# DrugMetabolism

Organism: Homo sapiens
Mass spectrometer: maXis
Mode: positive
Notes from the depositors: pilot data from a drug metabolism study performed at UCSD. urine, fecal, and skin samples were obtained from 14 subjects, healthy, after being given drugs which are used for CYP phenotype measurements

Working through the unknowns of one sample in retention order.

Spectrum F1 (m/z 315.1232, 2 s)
STRONG | 149.059 [C9H9O2+ from *CCOC(=O)c1ccccc1]	105.030
MEDIUM | 150.062
WEAK | 106.033
-> [M+H]+ of C18H18O5, probably Diethylene glycol dibenzoate, O=C(OCCOCCOC(=O)c1ccccc1)c1ccccc1. This scan alone may not settle the call.
Chance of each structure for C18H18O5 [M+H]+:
Diethylene glycol dibenzoate, O=C(OCCOCCOC(=O)c1ccccc1)c1ccccc1 0.83
not listed 0.17

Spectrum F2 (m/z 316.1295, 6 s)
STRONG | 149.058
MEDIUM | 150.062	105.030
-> Candidate ion formulas, none certain: C16H18N3O4+, score 0.66. If right, neutral C16H17N3O4, [M+H]+. Assuming C16H18N3O4+: peaks explained: 149.058 C9H9O2+, 105.030 C2H5N2O3+. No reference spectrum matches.

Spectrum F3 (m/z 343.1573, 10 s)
STRONG | 163.074 [C10H11O2+ (C10H12O3 lost)]
MEDIUM | 164.077	105.031	280.026
WEAK | 306.187	238.995	198.130	206.992	149.059 [C9H9O2+ (C11H14O3 lost)]	268.960	282.243	341.256	267.037	323.855	123.006	207.139	341.125	264.994
-> Tentatively Di(propylene glycol) dibenzoate, CC(COCC(C)OC(=O)c1ccccc1)OC(=O)c1ccccc1 (C20H22O5, [M+H]+). Class: Benzene and substituted derivatives. This scan alone may not settle the call.
Chance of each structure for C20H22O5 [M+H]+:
Di(propylene glycol) dibenzoate, CC(COCC(C)OC(=O)c1ccccc1)OC(=O)c1ccccc1 0.55
2-(2-benzoyloxypropoxy)propyl benzoate, CC(COC(=O)c1ccccc1)OCC(C)OC(=O)c1ccccc1 0.09
3-(3-benzoyloxypropoxy)propyl benzoate, O=C(OCCCOCCCOC(=O)c1ccccc1)c1ccccc1 0.08
2-(1-benzoyloxypropan-2-yloxy)propyl benzoate, CC(COC(=O)c1ccccc1)OC(C)COC(=O)c1ccccc1 0.07
not listed 0.21

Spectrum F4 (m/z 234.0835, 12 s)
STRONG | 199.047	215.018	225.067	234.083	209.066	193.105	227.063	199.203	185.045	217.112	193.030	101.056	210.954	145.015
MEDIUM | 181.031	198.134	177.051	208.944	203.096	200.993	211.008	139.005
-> Ion formula probably C9H13N3NaO3+. Another ion of the same compound would help confirm this.

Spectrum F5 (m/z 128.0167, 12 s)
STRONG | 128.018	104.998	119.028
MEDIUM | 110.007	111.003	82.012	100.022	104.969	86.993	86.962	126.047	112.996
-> Losses from the precursor: CO to 100.022, CH2O2 to 82.012. No confident formula. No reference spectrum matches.

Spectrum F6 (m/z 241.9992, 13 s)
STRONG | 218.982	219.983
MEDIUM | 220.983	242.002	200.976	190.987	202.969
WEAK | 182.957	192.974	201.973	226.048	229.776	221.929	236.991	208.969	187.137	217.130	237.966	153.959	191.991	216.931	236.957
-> Reads as inorganic or metal-containing ion.

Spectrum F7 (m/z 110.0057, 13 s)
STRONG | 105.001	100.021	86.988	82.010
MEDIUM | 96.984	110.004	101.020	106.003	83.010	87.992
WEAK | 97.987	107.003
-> Ion formula C5H4NS+; adduct and structure open. Another ion of the same compound would help confirm this. Much of the strong signal is not assigned to this ion.

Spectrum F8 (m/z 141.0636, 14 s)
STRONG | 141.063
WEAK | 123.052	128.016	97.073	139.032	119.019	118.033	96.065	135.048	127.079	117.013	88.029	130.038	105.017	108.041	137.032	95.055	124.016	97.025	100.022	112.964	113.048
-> Ion formula C4H10N2NaO2+; adduct and structure open. This scan alone may not settle the call.

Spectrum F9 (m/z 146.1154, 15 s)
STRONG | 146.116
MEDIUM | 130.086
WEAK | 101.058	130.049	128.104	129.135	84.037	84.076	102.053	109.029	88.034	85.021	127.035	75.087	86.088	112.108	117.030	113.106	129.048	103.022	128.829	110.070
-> Losses from the precursor: H2O to 128.104. No confident formula. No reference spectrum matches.

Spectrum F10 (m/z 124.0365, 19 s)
STRONG | 124.036 [precursor]
WEAK | 96.043 [C3H7NNaO+ (CO lost)]	107.063
-> Ion formula probably C4H7NNaO2+. This scan alone may not settle the call.

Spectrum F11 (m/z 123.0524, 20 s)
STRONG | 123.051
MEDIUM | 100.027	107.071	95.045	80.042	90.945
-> Ion formula probably CH7N4O3+. This scan alone may not settle the call.

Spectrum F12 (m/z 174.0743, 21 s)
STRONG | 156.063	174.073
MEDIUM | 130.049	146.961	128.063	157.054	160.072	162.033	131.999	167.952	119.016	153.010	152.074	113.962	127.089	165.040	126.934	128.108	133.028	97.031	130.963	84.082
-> Losses from the precursor: H2O to 156.063. No confident formula. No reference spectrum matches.

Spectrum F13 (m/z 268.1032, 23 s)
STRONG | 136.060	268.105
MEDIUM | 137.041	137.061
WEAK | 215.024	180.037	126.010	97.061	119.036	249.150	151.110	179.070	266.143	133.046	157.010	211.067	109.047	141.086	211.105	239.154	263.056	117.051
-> [M+H]+ of C10H13N5O4, probably Adenosine, Nc1ncnc2c1ncn2C1OC(CO)C(O)C1O.
Chance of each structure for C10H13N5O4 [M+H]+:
Adenosine, Nc1ncnc2c1ncn2C1OC(CO)C(O)C1O 0.77
not listed 0.23

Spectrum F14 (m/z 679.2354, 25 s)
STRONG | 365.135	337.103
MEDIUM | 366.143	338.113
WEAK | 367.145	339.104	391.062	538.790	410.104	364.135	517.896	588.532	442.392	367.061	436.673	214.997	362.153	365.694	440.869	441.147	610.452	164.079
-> Candidate ion formulas, none certain: C36H39O13+, score 0.16; C43H35O8+, score 0.12. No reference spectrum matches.

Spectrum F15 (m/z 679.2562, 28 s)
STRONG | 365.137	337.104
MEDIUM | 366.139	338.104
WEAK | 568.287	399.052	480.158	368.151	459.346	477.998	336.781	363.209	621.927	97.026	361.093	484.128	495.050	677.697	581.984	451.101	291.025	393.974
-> Candidate ion formulas, none certain: C31H44NaO15+, score 0.12. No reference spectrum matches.

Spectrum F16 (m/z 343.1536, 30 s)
STRONG | 163.074 [C10H11O2+ (C10H12O3 lost)]
MEDIUM | 164.079	105.031	343.153 [precursor]	327.158	205.007	326.136	237.085	117.014	164.048	279.956	98.095	158.078	219.114 [C17H15+ (C3H8O5 lost)]	315.854	127.055 [C10H7+]	169.156	265.117	296.123	194.085	202.106	279.228
-> Tentatively Di(propylene glycol) dibenzoate, CC(COCC(C)OC(=O)c1ccccc1)OC(=O)c1ccccc1 (C20H22O5, [M+H]+).
Chance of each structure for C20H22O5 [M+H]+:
Di(propylene glycol) dibenzoate, CC(COCC(C)OC(=O)c1ccccc1)OC(=O)c1ccccc1 0.60
2-(2-benzoyloxypropoxy)propyl benzoate, CC(COC(=O)c1ccccc1)OCC(C)OC(=O)c1ccccc1 0.04
not listed 0.36

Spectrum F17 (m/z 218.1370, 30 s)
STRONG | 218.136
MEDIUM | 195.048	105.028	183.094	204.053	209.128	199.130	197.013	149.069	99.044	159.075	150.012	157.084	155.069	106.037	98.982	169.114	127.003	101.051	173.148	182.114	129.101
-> Ion formula C10H20NO4+; adduct and structure open. This scan alone may not settle the call.

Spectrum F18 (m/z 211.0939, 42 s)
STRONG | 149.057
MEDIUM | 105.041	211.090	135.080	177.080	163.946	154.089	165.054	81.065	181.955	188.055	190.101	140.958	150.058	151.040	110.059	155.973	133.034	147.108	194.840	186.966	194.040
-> Ion formula C11H15O4+; adduct and structure open. This scan alone may not settle the call. Much of the strong signal is not assigned to this ion.

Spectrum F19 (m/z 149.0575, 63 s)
STRONG | 149.057 [precursor]
MEDIUM | 105.030 [C5H6NaO+ (C2H4O lost)]
WEAK | 125.016	106.034	123.067
-> Ion formula probably C7H10NaO2+. This scan alone may not settle the call.

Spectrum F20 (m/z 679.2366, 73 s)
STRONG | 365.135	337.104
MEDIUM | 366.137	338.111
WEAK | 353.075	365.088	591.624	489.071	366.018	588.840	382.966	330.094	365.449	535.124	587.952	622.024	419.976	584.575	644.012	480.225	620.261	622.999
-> Ion formula probably C35H35N8O5S+. This scan alone may not settle the call.
Chance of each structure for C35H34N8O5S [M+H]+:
[C-]#[N+]C(=Cc1cc2c(s1)-c1ccc(N(C)CCOC(=O)NCc3ccc(COc4nc(N)nc5nc[nH]c45)cc3)cc1C2(C)C)C(=O)OC 0.16
COC(=O)C(C#N)=Cc1cc2c(s1)-c1ccc(N(C)CCOC(=O)NCc3ccc(COc4nc(N)nc5nc[nH]c45)cc3)cc1C2(C)C 0.07
not listed 0.77

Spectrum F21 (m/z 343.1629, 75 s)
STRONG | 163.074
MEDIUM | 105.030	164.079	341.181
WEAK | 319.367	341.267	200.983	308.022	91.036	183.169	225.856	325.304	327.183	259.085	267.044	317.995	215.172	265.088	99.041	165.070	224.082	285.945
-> Candidate ion formulas, none certain: C19H23N2O4+, score 0.16. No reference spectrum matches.

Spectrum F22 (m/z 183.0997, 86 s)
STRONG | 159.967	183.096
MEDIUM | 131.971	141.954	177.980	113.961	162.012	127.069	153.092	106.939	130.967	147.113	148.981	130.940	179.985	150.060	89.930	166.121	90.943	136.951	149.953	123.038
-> Reads as inorganic or metal-containing ion. This scan alone may not settle the call.
